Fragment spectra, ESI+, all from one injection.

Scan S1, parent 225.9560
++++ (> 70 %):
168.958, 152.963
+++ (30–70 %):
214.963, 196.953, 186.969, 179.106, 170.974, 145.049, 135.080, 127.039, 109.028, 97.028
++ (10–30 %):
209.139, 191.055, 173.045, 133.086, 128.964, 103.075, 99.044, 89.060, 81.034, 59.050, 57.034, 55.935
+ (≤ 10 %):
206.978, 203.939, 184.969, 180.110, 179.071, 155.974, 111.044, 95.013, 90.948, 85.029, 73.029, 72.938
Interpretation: Reads as inorganic or metal-containing ion. This scan alone may not settle the call. Observed at 9.0 min.

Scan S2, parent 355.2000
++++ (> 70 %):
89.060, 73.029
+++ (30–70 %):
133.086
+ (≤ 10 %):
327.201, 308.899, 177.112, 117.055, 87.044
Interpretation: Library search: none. Formula: undetermined. Small ions: 89.060 C4H9O2+, 87.044 C4H7O2+, 73.029 C3H5O2+. Observed at 9.3 min.

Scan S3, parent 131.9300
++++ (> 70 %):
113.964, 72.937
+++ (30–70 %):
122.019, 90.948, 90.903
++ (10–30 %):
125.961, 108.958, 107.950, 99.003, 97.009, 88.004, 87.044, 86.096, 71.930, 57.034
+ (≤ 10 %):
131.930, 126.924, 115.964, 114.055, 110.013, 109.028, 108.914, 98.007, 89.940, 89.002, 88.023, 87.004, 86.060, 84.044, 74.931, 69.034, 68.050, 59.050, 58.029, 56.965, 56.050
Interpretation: Reads as inorganic or metal-containing ion. Observed at 9.2 min.

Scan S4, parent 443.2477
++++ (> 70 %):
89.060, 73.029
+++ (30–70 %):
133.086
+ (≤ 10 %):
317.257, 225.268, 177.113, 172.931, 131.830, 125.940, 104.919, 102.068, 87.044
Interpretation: C19H39O11+; most likely C19H38O11 as [M+H]+. No structure assigned. Observed at 9.3 min.
Structure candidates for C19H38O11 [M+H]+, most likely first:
- O=COCCOCCOCCOCCOCCOCCOCCOCCOCCO (in silico), p=17%
- O=C(O)CCOCCOCCOCCOCCOCCOCCOCCOCCO, p=5%
- none of these, p=78%
Fragment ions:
- 177.113: C8H17O4+
- 89.060: C4H9O2+
- 87.044: C4H7O2+
- 73.029: C3H5O2+

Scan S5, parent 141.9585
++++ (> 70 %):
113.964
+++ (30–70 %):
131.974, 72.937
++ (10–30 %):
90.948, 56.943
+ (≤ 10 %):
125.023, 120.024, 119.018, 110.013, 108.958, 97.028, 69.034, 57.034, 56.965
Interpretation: Reads as inorganic or metal-containing ion. Observed at 9.1 min.

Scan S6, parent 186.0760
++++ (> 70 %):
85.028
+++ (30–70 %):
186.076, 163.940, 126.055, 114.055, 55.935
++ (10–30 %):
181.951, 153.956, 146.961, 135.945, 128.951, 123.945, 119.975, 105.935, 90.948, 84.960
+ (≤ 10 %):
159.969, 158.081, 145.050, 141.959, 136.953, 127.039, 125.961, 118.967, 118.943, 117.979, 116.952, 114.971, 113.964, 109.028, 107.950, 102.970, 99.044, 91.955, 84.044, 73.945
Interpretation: The ion is C8H12NO4+. This scan alone may not settle the call. Much of the strong signal is not assigned to this ion. Observed at 9.2 min.

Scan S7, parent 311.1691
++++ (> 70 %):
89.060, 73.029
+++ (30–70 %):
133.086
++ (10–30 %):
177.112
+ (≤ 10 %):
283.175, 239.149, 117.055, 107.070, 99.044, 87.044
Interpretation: [M+H]+ of C13H26O8; a weak lead is O=COCCOCCOCCOCCOCCOCCO or something close to it. Class: Carboxylic acids and derivatives. Observed at 9.3 min.
Structure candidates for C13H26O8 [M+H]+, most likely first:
- O=COCCOCCOCCOCCOCCOCCO, p=41%
- O=C(O)CCOCCOCCOCCOCCOCCO, p=3%
- none of these, p=56%
Fragment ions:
- 283.175: C12H27O7+ (loss of CO)
- 177.112: C8H17O4+ (loss of C5H10O4)
- 89.060: C4H9O2+
- 87.044: C4H7O2+
- 73.029: C3H5O2+

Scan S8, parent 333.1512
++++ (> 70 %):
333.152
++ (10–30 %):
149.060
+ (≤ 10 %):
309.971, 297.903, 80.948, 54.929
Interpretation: [M+Na]+ of C13H26O8; best candidate, uncertain: O=COCCOCCOCCOCCOCCOCCO. Class: Carboxylic acids and derivatives. Another ion of the same compound would help confirm this. Observed at 9.3 min.
Fragment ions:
- 333.152: C13H26NaO8+ (precursor)
- 149.060: C9H9O2+ (loss of C4H17NaO6)

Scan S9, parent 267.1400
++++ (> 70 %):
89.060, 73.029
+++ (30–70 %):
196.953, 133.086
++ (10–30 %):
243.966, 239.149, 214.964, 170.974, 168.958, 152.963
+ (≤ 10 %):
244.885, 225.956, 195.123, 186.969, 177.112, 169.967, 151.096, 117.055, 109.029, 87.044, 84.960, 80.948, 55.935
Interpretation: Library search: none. Formula: undetermined. Small ions: 109.029 C6H5O2+, 89.060 C4H9O2+, 73.029 C3H5O2+. Observed at 9.2 min.

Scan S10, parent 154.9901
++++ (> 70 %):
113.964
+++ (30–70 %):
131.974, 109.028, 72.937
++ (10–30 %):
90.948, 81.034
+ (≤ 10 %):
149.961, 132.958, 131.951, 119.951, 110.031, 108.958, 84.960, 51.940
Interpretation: Reads as inorganic or metal-containing ion. Observed at 9.3 min.

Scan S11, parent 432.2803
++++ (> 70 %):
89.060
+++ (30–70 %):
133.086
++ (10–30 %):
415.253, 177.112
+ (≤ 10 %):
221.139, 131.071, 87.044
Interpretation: [M+NH4]+ of C18H38O10, probably Nonaethylene glycol, OCCOCCOCCOCCOCCOCCOCCOCCOCCO. Class: Organooxygen compounds. Observed at 9.2 min.
Structure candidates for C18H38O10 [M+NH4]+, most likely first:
- Nonaethylene glycol, OCCOCCOCCOCCOCCOCCOCCOCCOCCO, p=88%
- none of these, p=12%
Fragment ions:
- 415.253: C18H39O10+ (loss of NH3)
- 177.112: C8H17O4+ (*CCOCCOCCOCCO)
- 89.060: C4H9O2+ (*CCOCCO)
- 87.044: C4H7O2+

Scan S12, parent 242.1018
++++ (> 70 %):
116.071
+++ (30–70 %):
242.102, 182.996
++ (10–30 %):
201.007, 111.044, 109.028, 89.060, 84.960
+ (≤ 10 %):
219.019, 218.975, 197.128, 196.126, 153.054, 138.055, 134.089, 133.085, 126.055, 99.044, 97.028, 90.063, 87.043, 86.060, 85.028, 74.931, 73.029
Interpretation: Tentative composition C11H16NO5+. Observed at 9.3 min.
Fragment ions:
- 242.102: C11H16NO5+ (precursor)
- 138.055: C7H8NO2+ (loss of C4H8O3)
- 126.055: C6H8NO2+ (loss of C5H8O3)
- 116.071: C5H10NO2+ (loss of C6H6O3)
- 111.044: C6H7O2+ (loss of C5H9NO3)
- 109.028: C6H5O2+ (loss of C5H11NO3)
- 89.060: C4H9O2+ (loss of C7H7NO3)
- 86.060: C4H8NO+ (loss of C7H8O4)

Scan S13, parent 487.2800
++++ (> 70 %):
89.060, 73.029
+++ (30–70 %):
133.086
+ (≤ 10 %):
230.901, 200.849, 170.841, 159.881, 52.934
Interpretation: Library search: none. Formula: undetermined. Small ions: 89.060 C4H9O2+, 73.029 C3H5O2+. Observed at 9.0 min.

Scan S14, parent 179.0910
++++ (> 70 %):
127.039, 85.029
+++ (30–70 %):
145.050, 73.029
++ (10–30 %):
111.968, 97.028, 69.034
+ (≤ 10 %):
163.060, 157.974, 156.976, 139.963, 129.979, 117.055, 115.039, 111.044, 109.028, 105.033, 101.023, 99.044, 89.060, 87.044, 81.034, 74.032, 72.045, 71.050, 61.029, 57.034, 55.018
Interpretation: C7H15O5+; most likely C7H14O5 as [M+H]+. No structure assigned. Class: Organooxygen compounds. Observed at 9.1 min.
Structure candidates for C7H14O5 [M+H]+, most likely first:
- 2-ethoxyoxane-3,4,5-triol, CCOC1OCC(O)C(O)C1O, p=9%
- 5,6-dimethoxyoxane-3,4-diol, COC1OCC(O)C(O)C1OC, p=4%
- none of these, p=87%
Fragment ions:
- 163.060: C6H11O5+ (loss of CH4)
- 145.050: C6H9O4+ (loss of CH6O)
- 127.039: C6H7O3+ (loss of CH8O2)
- 115.039: C5H7O3+ (loss of C2H8O2)
- 109.028: C6H5O2+ (loss of CH10O3)
- 99.044: C5H7O2+ (loss of C2H8O3)
- 97.028: C5H5O2+ (loss of C2H10O3)
- 89.060: C4H9O2+ (loss of C3H6O3)
- 85.029: C4H5O2+ (loss of C3H10O3)
- 73.029: C3H5O2+ (loss of C4H10O3)
- 69.034: C4H5O+ (loss of C3H10O4)
- 57.034: C3H5O+ (loss of C4H10O4)
- 55.018: C3H3O+ (loss of C4H12O4)

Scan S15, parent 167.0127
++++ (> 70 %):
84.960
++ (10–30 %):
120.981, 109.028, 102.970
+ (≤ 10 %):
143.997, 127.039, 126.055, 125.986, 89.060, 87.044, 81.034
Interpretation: Likely calcium adduct ion: CaC5H7N2O2+. Observed at 9.1 min.

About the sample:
Source given for the study: environmental samples
Acquired on: Q Exactive
Preparation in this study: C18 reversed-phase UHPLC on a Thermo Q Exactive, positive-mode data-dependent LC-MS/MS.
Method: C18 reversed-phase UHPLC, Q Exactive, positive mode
Dataset: EMP 500 Metabolomics
Keywords: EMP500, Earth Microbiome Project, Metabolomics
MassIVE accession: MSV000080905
